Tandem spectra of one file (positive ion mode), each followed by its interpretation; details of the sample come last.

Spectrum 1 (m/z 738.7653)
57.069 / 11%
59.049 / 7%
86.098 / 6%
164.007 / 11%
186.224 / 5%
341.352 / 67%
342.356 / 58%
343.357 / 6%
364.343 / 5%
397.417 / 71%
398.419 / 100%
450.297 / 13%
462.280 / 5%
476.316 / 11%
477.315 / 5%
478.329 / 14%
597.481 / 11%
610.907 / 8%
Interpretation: Not annotated. RT 17.6 min.

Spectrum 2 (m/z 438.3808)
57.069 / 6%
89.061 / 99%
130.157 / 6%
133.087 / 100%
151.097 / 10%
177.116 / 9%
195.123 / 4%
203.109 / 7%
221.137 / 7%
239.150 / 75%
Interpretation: Best ion formula, uncertain: C23H52NO6+. This scan alone may not settle the call. RT 17.6 min.

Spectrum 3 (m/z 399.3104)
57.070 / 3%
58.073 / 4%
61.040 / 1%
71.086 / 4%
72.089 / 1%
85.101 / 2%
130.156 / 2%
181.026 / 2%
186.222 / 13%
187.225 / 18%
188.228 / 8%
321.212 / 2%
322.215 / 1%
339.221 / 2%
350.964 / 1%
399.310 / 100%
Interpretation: No annotation. RT 17.6 min.

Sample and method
Source: Mus musculus
MS platform: 6545 Q-TOF LC/MS
Preparation in this study: BALF extracted with chloroform-methanol-water (1:3:1); Agilent 6545 Q-TOF, Poroshell 120 SB-C18 reversed-phase column, positive ESI mode, MS1 threshold 1E4, MS2 1E3.
Material: bronchoalveolar lavage fluid
Extract: chloroform-methanol-water (1:3:1)
Treatment: ARDS, engineered EVs (IL4)
Latitude and longitude as deposited: 40.00 N, 83.02 W
Health: ARDS
Data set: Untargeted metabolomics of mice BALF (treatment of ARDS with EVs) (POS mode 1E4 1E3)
Tags: BALF, Mouse, ARDS, lung inflammation, Extracellular vesicles
